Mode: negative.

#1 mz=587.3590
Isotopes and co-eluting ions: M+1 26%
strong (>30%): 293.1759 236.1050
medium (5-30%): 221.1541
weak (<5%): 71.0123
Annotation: Best ion formula, uncertain: C34H51O8-. RT 70 s. CE 21.5.
Peaks: 293.1759: C17H25O4-; 236.1050: C13H16O4-•; 221.1541: C14H21O2-

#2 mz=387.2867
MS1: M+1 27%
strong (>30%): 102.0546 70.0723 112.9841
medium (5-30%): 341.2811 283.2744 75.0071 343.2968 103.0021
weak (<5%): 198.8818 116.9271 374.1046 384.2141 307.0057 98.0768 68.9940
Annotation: Best ion formula, uncertain: C20H39N2O5-. RT 71 s. CE 21.5.

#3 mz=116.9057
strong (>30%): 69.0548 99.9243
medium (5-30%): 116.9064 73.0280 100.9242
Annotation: Reads as inorganic or metal-containing ion. A better scan would help confirm this. RT 72 s. CE 21.5.

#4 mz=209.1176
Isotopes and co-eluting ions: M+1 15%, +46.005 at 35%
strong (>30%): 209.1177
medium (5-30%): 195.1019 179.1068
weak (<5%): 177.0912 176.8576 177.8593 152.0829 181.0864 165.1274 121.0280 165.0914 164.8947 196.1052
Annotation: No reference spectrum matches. Formula: undetermined. Mass differences fit CH2O to 179.1068, CH4O to 177.0912. RT 70 s. CE 21.5.

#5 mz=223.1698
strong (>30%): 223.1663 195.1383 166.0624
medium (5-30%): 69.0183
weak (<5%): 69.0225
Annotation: Best ion formula, uncertain: C14H23O2-. The spectrum may be mixed. RT 70 s. CE 21.5.
Peaks: 195.1383: C12H19O2- (loss of C2H4)

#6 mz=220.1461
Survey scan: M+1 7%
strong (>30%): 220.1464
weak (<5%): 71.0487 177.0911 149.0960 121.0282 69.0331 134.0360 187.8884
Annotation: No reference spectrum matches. Tentative formulas, best first: C12H18N3O- (score 0.54, explains 91%). The first would be C12H19N3O as [M-H]-. RT 70 s. CE 21.5.

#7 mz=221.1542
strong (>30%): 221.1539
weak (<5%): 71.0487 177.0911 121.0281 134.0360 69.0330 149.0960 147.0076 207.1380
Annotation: Best ion formula, uncertain: C14H21O2-. A better scan would help confirm this. The spectrum may be mixed. RT 70 s. CE 21.5.

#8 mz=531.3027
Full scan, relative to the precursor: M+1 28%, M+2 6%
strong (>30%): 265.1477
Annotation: Best ion formula, uncertain: C24H51O8S2-. Another ion of the same compound would help confirm this. RT 73 s. CE 21.5.
Peaks: 265.1477: C12H25O4S-

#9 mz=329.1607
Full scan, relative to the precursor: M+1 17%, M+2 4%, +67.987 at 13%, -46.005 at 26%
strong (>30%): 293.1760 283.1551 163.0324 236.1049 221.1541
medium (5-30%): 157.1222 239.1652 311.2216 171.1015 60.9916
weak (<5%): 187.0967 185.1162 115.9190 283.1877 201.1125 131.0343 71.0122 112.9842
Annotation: Best ion formula, uncertain: C16H25O7-. A better scan would help confirm this. RT 69 s. CE 21.5.

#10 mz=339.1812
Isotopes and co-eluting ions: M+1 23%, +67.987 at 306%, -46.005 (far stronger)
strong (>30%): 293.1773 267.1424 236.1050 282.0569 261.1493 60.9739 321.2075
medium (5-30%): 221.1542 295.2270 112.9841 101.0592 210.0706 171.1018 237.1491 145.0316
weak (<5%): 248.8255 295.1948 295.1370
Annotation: Ion formula C18H27O6-; adduct and structure open. A better scan would help confirm this. RT 70 s. CE 21.5.

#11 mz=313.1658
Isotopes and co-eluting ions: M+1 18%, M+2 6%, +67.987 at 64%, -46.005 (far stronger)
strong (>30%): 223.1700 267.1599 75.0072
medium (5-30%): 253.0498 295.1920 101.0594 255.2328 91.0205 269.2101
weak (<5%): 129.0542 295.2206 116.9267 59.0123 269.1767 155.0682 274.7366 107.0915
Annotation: Best ion formula, uncertain: C16H25O6-. RT 70 s. CE 21.5.
Peaks: 267.1599: C15H23O4- (loss of CH2O2); 223.1700: C14H23O2- (loss of C2H2O4)

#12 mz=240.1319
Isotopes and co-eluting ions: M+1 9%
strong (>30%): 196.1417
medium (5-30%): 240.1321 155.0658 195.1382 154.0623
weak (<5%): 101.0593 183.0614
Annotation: Best ion formula, uncertain: C13H19O4-. The selected precursor is its M+1 isotope peak. RT 72 s. CE 21.5.

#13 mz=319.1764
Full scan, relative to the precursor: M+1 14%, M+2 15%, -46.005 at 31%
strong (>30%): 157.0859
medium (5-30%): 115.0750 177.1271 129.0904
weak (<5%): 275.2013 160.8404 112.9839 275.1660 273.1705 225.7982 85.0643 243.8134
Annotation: Ion formula C15H27O7-; adduct and structure open. RT 72 s. CE 21.5.

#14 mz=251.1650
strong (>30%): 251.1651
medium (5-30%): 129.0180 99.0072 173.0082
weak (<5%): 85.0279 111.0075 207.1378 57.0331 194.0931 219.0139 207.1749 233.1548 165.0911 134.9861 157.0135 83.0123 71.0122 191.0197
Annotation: Best ion formula, uncertain: C15H23O3-. The spectrum may be mixed. RT 72 s. CE 21.5.

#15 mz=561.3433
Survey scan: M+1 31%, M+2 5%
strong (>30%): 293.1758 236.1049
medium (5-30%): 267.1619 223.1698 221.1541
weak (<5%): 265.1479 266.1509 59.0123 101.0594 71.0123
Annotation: Best ion formula, uncertain: C32H49O8-. RT 71 s. CE 21.5.
Peaks: 293.1758: C17H25O4-; 236.1049: C13H16O4-•; 223.1698: C14H23O2-; 221.1541: C14H21O2-

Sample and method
Source: Solanum lycopersicum
Instrument: Thermo Q Exactive Plus Orbitrap
Study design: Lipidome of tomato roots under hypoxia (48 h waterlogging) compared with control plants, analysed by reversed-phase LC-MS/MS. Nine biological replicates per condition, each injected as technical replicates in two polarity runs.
Method: C30 reversed phase, negative mode
Treatment: hypoxia (48 h waterlogging)
Material: roots
Extract: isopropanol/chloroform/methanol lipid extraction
Strain: Moneymaker
Data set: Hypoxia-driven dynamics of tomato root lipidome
